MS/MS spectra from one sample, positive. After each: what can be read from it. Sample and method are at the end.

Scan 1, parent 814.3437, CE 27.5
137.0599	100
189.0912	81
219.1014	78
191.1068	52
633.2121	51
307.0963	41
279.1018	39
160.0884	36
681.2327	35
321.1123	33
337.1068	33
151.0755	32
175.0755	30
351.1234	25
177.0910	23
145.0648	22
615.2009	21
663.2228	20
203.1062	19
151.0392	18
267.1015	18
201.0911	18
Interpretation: No annotation.

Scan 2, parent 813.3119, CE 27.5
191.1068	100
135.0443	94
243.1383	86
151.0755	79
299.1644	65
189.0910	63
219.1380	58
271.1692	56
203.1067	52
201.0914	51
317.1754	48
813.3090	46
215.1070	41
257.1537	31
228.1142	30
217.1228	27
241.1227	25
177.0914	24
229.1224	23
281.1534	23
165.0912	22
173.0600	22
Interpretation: Unknown.

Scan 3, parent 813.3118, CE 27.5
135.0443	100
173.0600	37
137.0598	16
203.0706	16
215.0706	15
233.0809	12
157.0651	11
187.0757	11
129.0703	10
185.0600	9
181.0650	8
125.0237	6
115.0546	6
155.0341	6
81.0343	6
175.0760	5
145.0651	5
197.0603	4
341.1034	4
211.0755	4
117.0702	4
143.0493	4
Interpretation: Small ions: 155.0341 C7H7O4+, 129.0703 C10H9+, 125.0237 C6H5O3+, 115.0546 C9H7+, 81.0343 C5H5O+.

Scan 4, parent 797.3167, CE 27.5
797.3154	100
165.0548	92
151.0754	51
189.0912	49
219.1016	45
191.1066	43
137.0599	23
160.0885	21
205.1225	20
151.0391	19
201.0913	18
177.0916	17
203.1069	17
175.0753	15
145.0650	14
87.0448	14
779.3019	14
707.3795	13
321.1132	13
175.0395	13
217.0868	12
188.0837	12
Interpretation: Small ions: 87.0448 C4H7O2+.

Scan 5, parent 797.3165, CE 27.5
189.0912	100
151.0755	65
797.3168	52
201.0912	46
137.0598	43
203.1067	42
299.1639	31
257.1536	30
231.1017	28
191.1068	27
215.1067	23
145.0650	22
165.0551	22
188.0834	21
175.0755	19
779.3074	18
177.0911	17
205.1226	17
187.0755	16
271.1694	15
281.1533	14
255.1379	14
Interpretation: Precursor loses H2O to 779.3074.

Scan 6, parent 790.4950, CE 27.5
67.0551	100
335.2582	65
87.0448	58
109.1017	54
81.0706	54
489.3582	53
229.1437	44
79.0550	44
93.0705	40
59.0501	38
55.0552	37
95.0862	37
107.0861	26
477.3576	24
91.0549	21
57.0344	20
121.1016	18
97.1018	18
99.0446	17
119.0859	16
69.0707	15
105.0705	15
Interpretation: Small ions: 121.1016 C9H13+, 119.0859 C9H11+, 109.1017 C8H13+, 107.0861 C8H11+, 105.0705 C8H9+, 99.0446 C5H7O2+, 97.1018 C7H13+, 95.0862 C7H11+, 93.0705 C7H9+, 91.0549 C7H7+, 87.0448 C4H7O2+, 81.0706 C6H9+, 79.0550 C6H7+.

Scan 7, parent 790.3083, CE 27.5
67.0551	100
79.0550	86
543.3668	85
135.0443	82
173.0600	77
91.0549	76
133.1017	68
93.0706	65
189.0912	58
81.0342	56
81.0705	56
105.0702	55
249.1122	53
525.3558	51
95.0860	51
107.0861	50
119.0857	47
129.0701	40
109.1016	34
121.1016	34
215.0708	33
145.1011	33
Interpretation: Small ions: 145.1011 C11H13+, 133.1017 C10H13+, 129.0701 C10H9+, 121.1016 C9H13+, 119.0857 C9H11+, 109.1016 C8H13+, 107.0861 C8H11+, 105.0702 C8H9+, 95.0860 C7H11+, 93.0706 C7H9+, 91.0549 C7H7+, 81.0705 C6H9+, 81.0342 C5H5O+.

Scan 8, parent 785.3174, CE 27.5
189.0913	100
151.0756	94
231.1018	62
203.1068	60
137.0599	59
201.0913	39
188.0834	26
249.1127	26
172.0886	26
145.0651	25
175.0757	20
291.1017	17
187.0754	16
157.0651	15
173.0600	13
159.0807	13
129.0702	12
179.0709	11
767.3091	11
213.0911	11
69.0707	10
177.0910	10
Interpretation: C44H49O13+; most likely C44H48O13 as [M+H]+. No structure assigned. Estimated probability 0.83.
Peaks: 767.3091 = C44H47O12+ loss of H2O; 291.1017 = C19H15O3+; 249.1127 = C14H17O4+; 231.1018 = C14H15O3+; 213.0911 = C14H13O2+; 203.1068 = C13H15O2+; 201.0913 = C13H13O2+; 189.0913 = C12H13O2+; 188.0834 = C12H12O2+•; 187.0754 = C12H11O2+; 179.0709 = C10H11O3+; 177.0910 = C11H13O2+; 175.0757 = C11H11O2+; 173.0600 = C11H9O2+; 172.0886 = C12H12O+•; 159.0807 = C11H11O+; 157.0651 = C11H9O+; 151.0756 = C9H11O2+; 145.0651 = C10H9O+; 137.0599 = C8H9O2+; 129.0702 = C10H9+; 69.0707 = C5H9+

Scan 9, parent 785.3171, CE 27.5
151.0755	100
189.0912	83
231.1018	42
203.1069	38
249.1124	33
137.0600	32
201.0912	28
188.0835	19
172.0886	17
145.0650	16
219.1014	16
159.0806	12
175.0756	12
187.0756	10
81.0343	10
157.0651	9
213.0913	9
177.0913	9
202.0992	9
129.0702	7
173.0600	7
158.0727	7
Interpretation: C44H49O13+; most likely C44H48O13 as [M+H]+. No structure assigned. Estimated probability 0.83.
Peaks: 249.1124 = C14H17O4+; 231.1018 = C14H15O3+; 219.1014 = C13H15O3+; 213.0913 = C14H13O2+; 203.1069 = C13H15O2+; 201.0912 = C13H13O2+; 189.0912 = C12H13O2+; 188.0835 = C12H12O2+•; 187.0756 = C12H11O2+; 177.0913 = C11H13O2+; 175.0756 = C11H11O2+; 173.0600 = C11H9O2+; 172.0886 = C12H12O+•; 159.0806 = C11H11O+; 157.0651 = C11H9O+; 151.0755 = C9H11O2+; 145.0650 = C10H9O+; 137.0600 = C8H9O2+; 129.0702 = C10H9+; 81.0343 = C5H5O+

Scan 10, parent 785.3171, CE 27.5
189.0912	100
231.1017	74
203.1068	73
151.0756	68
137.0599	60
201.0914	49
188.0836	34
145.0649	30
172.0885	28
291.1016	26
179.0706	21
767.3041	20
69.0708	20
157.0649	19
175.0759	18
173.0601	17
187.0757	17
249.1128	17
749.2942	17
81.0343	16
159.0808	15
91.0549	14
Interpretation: C44H49O13+; most likely C44H48O13 as [M+H]+. No structure assigned. Estimated probability 0.83.
Peaks: 291.1016 = C19H15O3+; 249.1128 = C14H17O4+; 231.1017 = C14H15O3+; 203.1068 = C13H15O2+; 201.0914 = C13H13O2+; 189.0912 = C12H13O2+; 188.0836 = C12H12O2+•; 187.0757 = C12H11O2+; 179.0706 = C10H11O3+; 175.0759 = C11H11O2+; 173.0601 = C11H9O2+; 172.0885 = C12H12O+•; 159.0808 = C11H11O+; 157.0649 = C11H9O+; 151.0756 = C9H11O2+; 145.0649 = C10H9O+; 137.0599 = C8H9O2+; 91.0549 = C7H7+; 81.0343 = C5H5O+; 69.0708 = C5H9+

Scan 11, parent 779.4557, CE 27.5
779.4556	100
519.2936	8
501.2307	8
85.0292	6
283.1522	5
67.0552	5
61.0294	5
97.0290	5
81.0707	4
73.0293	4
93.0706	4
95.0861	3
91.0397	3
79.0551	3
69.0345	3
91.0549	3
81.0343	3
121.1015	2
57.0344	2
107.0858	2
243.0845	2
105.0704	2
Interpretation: C40H68NaO13+; most likely C40H68O13 as [M+Na]+. No structure assigned. Estimated probability 0.81.
Peaks: 779.4556 = C40H68NaO13+ precursor; 519.2936 = C27H44NaO8+; 501.2307 = C22H38NaO11+; 283.1522 = C13H24NaO5+; 243.0845 = C9H16NaO6+; 121.1015 = C9H13+; 107.0858 = C8H11+; 105.0704 = C8H9+; 97.0290 = C5H5O2+; 95.0861 = C7H11+; 93.0706 = C7H9+; 91.0549 = C7H7+; 91.0397 = C3H7O3+; 85.0292 = C4H5O2+; 81.0707 = C6H9+; 81.0343 = C5H5O+; 79.0551 = C6H7+; 73.0293 = C3H5O2+; 69.0345 = C4H5O+; 67.0552 = C5H7+; 61.0294 = C2H5O2+; 57.0344 = C3H5O+

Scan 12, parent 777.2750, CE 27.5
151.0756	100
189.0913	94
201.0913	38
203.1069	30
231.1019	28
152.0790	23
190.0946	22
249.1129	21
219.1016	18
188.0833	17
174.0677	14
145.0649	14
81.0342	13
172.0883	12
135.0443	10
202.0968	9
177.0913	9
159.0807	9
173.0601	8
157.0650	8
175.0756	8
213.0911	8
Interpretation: Tentative composition C41H45O15+. Estimated probability 0.71.
Peaks: 249.1129 = C14H17O4+; 231.1019 = C14H15O3+; 219.1016 = C13H15O3+; 213.0911 = C14H13O2+; 203.1069 = C13H15O2+; 201.0913 = C13H13O2+; 189.0913 = C12H13O2+; 188.0833 = C12H12O2+•; 177.0913 = C11H13O2+; 175.0756 = C11H11O2+; 174.0677 = C11H10O2+•; 173.0601 = C11H9O2+; 172.0883 = C12H12O+•; 159.0807 = C11H11O+; 157.0650 = C11H9O+; 151.0756 = C9H11O2+; 145.0649 = C10H9O+; 135.0443 = C8H7O2+; 81.0342 = C5H5O+

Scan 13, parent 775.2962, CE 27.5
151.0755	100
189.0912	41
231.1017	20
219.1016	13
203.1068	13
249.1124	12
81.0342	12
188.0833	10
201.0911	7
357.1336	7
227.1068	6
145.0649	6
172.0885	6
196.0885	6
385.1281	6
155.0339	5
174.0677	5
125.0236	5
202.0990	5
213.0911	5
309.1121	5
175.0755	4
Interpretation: Tentative composition C42H47O14+. Estimated probability 0.84.
Peaks: 385.1281 = C21H21O7+; 357.1336 = C20H21O6+; 309.1121 = C19H17O4+; 249.1124 = C14H17O4+; 231.1017 = C14H15O3+; 227.1068 = C15H15O2+; 219.1016 = C13H15O3+; 213.0911 = C14H13O2+; 203.1068 = C13H15O2+; 201.0911 = C13H13O2+; 189.0912 = C12H13O2+; 188.0833 = C12H12O2+•; 175.0755 = C11H11O2+; 155.0339 = C7H7O4+; 151.0755 = C9H11O2+; 145.0649 = C10H9O+; 125.0236 = C6H5O3+; 81.0342 = C5H5O+

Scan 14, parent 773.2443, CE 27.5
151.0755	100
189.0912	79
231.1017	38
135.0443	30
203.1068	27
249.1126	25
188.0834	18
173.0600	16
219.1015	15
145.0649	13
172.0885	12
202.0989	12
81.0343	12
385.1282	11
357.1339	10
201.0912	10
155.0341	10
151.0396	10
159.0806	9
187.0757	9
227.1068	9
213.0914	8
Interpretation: Small ions: 81.0343 C5H5O+.

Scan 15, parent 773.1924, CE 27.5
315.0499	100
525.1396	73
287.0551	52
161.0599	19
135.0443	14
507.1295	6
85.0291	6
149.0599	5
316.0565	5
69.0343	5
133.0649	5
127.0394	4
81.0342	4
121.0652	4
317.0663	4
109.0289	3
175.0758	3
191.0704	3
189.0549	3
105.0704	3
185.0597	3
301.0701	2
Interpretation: C36H37O19+; most likely C36H36O19 as [M+H]+. No structure assigned. Estimated probability 0.84.
Peaks: 525.1396 = C27H25O11+; 507.1295 = C27H23O10+; 315.0499 = C16H11O7+; 287.0551 = C15H11O6+; 161.0599 = C10H9O2+; 149.0599 = C9H9O2+; 135.0443 = C8H7O2+; 133.0649 = C9H9O+; 127.0394 = C6H7O3+; 121.0652 = C8H9O+; 85.0291 = C4H5O2+; 81.0342 = C5H5O+; 69.0343 = C4H5O+

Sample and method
Source given for the study: Zanthoxylum armatum
Mass spectrometer: Q Exactive
Title: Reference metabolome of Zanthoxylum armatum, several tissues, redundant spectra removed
